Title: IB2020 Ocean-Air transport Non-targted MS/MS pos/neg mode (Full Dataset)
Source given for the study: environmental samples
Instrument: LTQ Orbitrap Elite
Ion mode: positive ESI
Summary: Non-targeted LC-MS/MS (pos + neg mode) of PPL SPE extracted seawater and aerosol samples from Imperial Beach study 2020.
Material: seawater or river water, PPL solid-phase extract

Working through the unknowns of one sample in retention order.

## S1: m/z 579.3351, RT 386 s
strong (>30%): 579.3298 [C26H52NaO12+ precursor]
medium (5-30%): 547.1754
weak (<5%): 560.3524 561.3566 233.1171 [C14H17O3+] 501.3374 [C25H50NaO8+ (loss of CH2O4)] 229.0845 [C14H13O3+] 181.0847 [C10H13O3+] 163.0748 [C10H11O2+] 95.0482 [C6H7O+] 219.1004 [C13H15O3+] 133.1010 [C10H13+] 149.0962 [C10H13O+] 121.0642 [C8H9O+]
Which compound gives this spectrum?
Ion C26H52NaO12+, likely [2M+Na]+ of C13H26O6; structure open. Another ion of the same compound would help confirm this.

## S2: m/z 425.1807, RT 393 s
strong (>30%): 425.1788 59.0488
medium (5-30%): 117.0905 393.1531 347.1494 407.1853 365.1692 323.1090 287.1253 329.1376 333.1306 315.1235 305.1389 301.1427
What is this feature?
Tentative composition C21H29O9+.

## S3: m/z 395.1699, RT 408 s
strong (>30%): 395.1690 [C20H27O8+ precursor]
medium (5-30%): 363.1406 335.1481 [C18H23O6+ (loss of C2H4O2)] 317.1376 [C18H21O5+ (loss of C2H6O3)] 363.1864 303.1219 [C17H19O5+ (loss of C3H8O3)] 285.1112 [C17H17O4+] 257.1156 [C16H17O3+] 289.1426 [C17H21O4+] 275.1257 [C16H19O4+] 377.2043 153.0650 229.1225 383.9983
Annotation?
Ion C20H27O8+, likely [M+H]+ of C20H26O8; structure open.
Chance of each structure for C20H26O8 [M+H]+: 0.19 COC(=O)C(C)C1OC(=O)C=C2C1C(O)C1OC(=O)C3(C)CCC(O)C2(C)C13; 0.07 C=C1CC2OC(=O)C(C)C2C(CC(=O)O)(C(=O)OC)C1CCC(C)=CC(=O)O; 0.74 something else

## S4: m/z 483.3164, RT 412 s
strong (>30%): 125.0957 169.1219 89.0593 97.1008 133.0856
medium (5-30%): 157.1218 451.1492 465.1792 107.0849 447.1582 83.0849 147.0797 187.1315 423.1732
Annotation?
Candidate ion formulas, none certain: C23H47O10+ (score 0.84, explains 71%). Top candidate: [M+H]+ of C23H46O10. If C23H47O10+: fragment formulas: 187.1315 C10H19O3+, 169.1219 C10H17O2+, 157.1218 C9H17O2+, 147.0797 C10H11O+, 133.0856 C6H13O3+, 125.0957 C8H13O+, 107.0849 C8H11+, 97.1008 C7H13+, 89.0593 C4H9O2+, 83.0849 C6H11+.

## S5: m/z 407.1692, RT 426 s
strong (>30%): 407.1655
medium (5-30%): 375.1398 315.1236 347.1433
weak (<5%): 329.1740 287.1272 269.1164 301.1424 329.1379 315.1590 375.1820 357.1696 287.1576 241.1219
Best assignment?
Unknown.

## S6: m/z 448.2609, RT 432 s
strong (>30%): 412.2834 [C26H38NO3+ (loss of HCl)] 448.2574 [C26H39ClNO3+ precursor]
medium (5-30%): 190.1583 [C13H20N+] 177.1507 [C12H19N+•] 197.1323 [C15H17+] 257.1530 [C17H21O2+] 178.1584 [C12H20N+] 225.1269 [C16H17O+] 275.1636 [C17H23O3+]
weak (<5%): 217.1221 [C14H17O2+] 164.1431 157.1003 173.1318 185.1315
Identity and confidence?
Tentative composition C26H39ClNO3+.

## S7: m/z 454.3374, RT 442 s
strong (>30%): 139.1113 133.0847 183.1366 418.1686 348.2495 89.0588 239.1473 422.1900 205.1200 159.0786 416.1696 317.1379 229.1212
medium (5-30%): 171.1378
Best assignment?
Composition C22H48NO8+; not identified further. Another ion of the same compound would help confirm this.

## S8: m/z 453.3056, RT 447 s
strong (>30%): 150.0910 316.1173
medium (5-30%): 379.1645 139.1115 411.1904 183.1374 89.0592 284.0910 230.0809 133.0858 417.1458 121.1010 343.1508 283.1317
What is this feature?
Composition C22H45O9+; not identified further. A better scan would help confirm this. Much of the strong signal is not assigned to this ion.

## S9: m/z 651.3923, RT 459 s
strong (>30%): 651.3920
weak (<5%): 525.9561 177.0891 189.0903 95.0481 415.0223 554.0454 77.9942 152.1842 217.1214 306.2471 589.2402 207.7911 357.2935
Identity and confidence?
Composition C30H60NaO13+; not identified further. Another ion of the same compound would help confirm this.

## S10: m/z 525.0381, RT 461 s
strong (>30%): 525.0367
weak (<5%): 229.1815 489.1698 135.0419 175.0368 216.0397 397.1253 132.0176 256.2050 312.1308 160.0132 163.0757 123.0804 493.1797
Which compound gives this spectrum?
Small ions: 123.0804 C8H11O+.

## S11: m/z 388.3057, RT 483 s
strong (>30%): 388.3044 [C21H42NO5+ precursor] 270.2784 [C17H36NO+] 145.0490 [C6H9O4+]
medium (5-30%): 244.2627 [C15H34NO+] 269.2656
weak (<5%): 356.1498 328.1568 370.2937 [C21H40NO4+ (loss of H2O)] 288.2886 383.9975 370.2036 356.1883 370.1680 360.2143
Identity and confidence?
Tentative composition C21H42NO5+.

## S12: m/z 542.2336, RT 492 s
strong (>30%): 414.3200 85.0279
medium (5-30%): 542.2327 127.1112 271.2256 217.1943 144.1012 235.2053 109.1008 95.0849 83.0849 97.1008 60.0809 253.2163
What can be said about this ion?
Small ions: 144.1012 C7H14NO2+, 127.1112 C8H15O+, 109.1008 C8H13+, 97.1008 C7H13+, 95.0849 C7H11+, 85.0279 C4H5O2+, 83.0849 C6H11+, 60.0809 C3H10N+.

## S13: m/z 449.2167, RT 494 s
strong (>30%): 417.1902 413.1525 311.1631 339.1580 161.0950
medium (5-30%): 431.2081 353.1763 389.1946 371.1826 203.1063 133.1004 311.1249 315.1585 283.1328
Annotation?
Mass differences fit C2H4O2 to 389.1946. Small ions: 161.0950 C11H13O+, 133.1004 C10H13+.

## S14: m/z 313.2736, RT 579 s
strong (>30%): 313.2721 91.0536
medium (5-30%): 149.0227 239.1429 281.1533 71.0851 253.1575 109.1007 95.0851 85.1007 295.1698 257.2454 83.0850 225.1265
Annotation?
Tentative composition C19H37O3+.

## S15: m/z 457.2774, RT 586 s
strong (>30%): 457.2744 [C22H42NaO8+ precursor] 275.0885
medium (5-30%): 89.0592 [C4H9O2+] 124.9993 133.0856 [C6H13O3+] 169.0255 231.0836 [C8H16NaO6+] 177.1120 [C8H17O4+] 275.1104 85.1007 [C6H13+] 71.0851 [C5H11+] 231.0623 187.0356
weak (<5%): 213.0514
Which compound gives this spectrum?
Composition C22H42NaO8+; not identified further. Class: Carboxylic acids and derivatives. A better scan would help confirm this.

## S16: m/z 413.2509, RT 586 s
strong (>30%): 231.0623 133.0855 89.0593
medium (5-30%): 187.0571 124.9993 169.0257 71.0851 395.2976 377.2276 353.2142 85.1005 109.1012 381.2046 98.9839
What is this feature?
Mass differences fit 2 H2O to 377.2276. Small ions: 133.0855 C6H13O3+, 109.1012 C8H13+, 89.0593 C4H9O2+, 85.1005 C6H13+, 71.0851 C5H11+. Candidate ion formulas, none certain: C20H38NaO7+ (score 0.12, explains 72%).

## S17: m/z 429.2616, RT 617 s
strong (>30%): 429.2596 [C24H38NaO5+ precursor]
medium (5-30%): 301.1399 [C16H22NaO4+] 317.1355 [C16H22NaO5+] 169.1192 [C8H18NaO2+]
weak (<5%): 181.1219 [C11H17O2+] 189.0154 [C8H6NaO4+] 171.0047 121.1012 [C9H13+] 133.1019 397.2352 173.0968 397.2748 163.1125 135.1167 [C10H15+]
What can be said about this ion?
Ion C24H38NaO5+, likely [M+Na]+ of C24H38O5; structure open.

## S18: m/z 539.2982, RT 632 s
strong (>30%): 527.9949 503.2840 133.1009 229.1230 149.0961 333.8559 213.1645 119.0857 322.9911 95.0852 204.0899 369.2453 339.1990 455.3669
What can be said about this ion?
Composition C30H44NaO7+; not identified further. Another ion of the same compound would help confirm this.

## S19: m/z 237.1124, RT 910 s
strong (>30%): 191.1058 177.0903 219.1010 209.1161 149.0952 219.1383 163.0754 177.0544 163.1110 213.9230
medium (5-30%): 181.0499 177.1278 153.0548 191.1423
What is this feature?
Mass differences fit H2O to 219.1010, CO to 209.1161, CH2O2 to 191.1058, C2H4O2 to 177.0903. Candidate ion formulas, none certain: C13H17O4+ (score 0.94, explains 57%). Top candidate: [M+H]+ of C13H16O4. If C13H17O4+: main product ions: 219.1010 C13H15O3+, 209.1161 C12H17O3+, 191.1058 C12H15O2+, 177.0903 C11H13O2+, 177.0544 C10H9O3+, 163.1110 C11H15O+, 163.0754 C10H11O2+, 153.0548 C8H9O3+, 149.0952 C10H13O+.
